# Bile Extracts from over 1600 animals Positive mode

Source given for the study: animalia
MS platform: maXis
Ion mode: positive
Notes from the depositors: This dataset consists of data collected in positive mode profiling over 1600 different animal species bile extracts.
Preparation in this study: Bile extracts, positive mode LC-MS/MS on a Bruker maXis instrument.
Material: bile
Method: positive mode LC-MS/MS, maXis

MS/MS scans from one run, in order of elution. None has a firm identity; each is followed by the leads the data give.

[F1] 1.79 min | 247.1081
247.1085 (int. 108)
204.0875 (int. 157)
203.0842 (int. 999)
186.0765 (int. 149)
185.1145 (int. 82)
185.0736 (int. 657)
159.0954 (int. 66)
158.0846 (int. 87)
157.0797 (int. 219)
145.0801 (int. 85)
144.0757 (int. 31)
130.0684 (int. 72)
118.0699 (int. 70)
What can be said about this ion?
Formula candidates: C9H21NaO4P+, score 0.68. If right, neutral C9H21O4P, [M+Na]+.

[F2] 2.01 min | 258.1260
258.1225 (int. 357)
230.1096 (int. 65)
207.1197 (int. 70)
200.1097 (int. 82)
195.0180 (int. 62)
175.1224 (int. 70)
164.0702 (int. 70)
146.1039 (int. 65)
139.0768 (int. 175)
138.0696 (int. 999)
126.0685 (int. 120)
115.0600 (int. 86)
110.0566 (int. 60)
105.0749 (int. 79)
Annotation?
Formula candidates: C11H20N3O2S+, score 0.18.

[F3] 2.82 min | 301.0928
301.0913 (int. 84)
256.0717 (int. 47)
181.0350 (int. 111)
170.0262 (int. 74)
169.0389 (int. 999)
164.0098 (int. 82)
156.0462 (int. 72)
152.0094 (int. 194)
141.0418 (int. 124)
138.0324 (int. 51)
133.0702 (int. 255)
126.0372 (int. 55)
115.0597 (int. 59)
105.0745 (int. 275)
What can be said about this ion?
Formula candidates: C9H18N4NaO4S+, score 0.14.

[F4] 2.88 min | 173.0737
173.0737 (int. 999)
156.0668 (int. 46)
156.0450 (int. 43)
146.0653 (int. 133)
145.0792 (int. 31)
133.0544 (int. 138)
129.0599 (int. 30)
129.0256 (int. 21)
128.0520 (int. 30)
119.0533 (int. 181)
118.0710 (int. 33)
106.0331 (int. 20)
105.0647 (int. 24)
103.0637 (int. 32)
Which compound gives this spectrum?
Losses from the precursor: CO to 145.0792, CH3NO to 128.0520.

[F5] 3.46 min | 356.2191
310.1897 (int. 222)
297.1278 (int. 94)
225.1001 (int. 93) C14H13N2O+ (loss of C3H17NO4)
202.1120 (int. 164)
198.1322 (int. 88)
197.1630 (int. 94) C11H21N2O+ (loss of C6H9NO4)
197.1324 (int. 999) C15H17+ (loss of C2H13N3O5)
197.0906 (int. 118) C9H13N2O3+ (loss of C8H17NO2)
195.1167 (int. 125) C15H15+ (loss of C2H15N3O5)
195.0959 (int. 94) C6H15N2O5+ (loss of C11H15N)
181.0978 (int. 113) C9H13N2O2+ (loss of C8H17NO3)
169.1746 (int. 176)
130.0907 (int. 100)
98.1028 (int. 291)
What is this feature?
Tentative composition C17H30N3O5+. This scan alone may not settle the call. Estimated probability 0.81.
Structure candidates for C17H29N3O5 [M+H]+, most likely first: CCC(C)C(NC(=O)C(NC(=O)C1CCC(=O)N1)C(C)CC)C(=O)O (in silico), p=0.04; CCC(C)C(NC(=O)C(CC(C)C)NC(=O)C1CCC(=O)N1)C(=O)O (in silico), p=0.03; CC(C)CC(NC(=O)C(CC(C)C)NC(=O)C1CCC(=O)N1)C(=O)O (in silico), p=0.03; none of these, p=0.90

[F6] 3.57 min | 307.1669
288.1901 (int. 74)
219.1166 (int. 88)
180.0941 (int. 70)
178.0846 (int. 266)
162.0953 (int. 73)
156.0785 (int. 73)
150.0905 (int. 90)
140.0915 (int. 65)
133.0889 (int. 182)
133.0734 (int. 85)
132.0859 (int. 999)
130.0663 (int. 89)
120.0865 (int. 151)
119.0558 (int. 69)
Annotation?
Tentative composition C16H23N2O4+. This scan alone may not settle the call. Some main peaks are unassigned, so the spectrum may be mixed.

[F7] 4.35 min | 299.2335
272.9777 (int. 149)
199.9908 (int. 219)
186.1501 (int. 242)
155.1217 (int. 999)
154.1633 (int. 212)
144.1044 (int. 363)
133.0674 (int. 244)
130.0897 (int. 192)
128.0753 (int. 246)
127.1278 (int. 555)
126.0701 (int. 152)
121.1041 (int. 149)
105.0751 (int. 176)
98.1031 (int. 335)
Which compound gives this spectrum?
Tentative composition C21H31O+. This scan alone may not settle the call. Some main peaks are unassigned, so the spectrum may be mixed.

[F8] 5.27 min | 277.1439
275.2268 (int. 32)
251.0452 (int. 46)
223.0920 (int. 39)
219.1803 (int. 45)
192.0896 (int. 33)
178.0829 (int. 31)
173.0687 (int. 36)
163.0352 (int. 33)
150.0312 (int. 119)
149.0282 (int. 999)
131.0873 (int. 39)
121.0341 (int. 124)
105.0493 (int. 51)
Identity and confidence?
Tentative composition C16H21O4+. This scan alone may not settle the call. Some main peaks are unassigned, so the spectrum may be mixed.

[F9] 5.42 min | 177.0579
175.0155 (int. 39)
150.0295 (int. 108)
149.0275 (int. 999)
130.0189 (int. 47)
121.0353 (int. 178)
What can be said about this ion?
Formula candidates: C7H13O3S+, score 0.31. Losses from the precursor: C2H4 to 149.0275.

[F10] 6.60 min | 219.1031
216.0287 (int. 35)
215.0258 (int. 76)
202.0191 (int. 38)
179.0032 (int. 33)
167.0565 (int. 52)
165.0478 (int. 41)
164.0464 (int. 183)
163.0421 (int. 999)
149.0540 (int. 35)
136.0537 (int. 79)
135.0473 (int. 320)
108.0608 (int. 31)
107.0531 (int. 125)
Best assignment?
Formula candidates: C10H19O3S+, score 0.18. Losses from the precursor: C4H8 to 163.0421.

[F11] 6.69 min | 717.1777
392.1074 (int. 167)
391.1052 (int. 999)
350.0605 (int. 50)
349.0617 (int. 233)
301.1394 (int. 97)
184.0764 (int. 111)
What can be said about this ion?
Formula candidates: C29H37N2O17S+, score 0.17.

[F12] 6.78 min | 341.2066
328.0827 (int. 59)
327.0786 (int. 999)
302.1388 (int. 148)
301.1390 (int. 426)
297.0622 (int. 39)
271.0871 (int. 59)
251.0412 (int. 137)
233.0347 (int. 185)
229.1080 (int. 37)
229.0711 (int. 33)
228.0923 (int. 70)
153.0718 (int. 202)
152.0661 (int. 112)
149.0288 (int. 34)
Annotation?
Tentative composition C20H30NaO3+. This ion alone may not settle the call. Some main peaks are unassigned, so the spectrum may be mixed.

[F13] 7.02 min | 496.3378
494.3658 (int. 53)
341.3555 (int. 54)
340.3472 (int. 92)
323.3484 (int. 157)
322.3470 (int. 333) C22H44N+ (loss of C2H7O7P)
301.1431 (int. 86) C11H26O7P+ (loss of C13H25N)
219.1796 (int. 38)
204.1429 (int. 46)
184.0756 (int. 999) C12H10NO+
173.0172 (int. 48)
155.0252 (int. 33)
124.0126 (int. 46)
104.1068 (int. 51) C5H14NO+
98.9857 (int. 68)
What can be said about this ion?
Tentative composition C24H51NO7P+. Class: Glycerophospholipids. Estimated probability 0.78.

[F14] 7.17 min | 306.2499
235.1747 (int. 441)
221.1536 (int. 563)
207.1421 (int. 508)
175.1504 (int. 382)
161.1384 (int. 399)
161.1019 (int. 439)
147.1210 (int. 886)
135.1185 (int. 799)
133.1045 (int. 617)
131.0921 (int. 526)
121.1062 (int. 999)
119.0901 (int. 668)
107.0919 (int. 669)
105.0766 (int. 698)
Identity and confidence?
Tentative composition C20H33O2+. What was isolated is the M+1 isotope of that ion.

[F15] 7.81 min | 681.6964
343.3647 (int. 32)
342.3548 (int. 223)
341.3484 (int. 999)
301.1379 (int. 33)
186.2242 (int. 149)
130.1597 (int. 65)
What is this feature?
Tentative composition C42H89N4O2+. This ion alone may not settle the call. Some main peaks are unassigned, so the spectrum may be mixed.
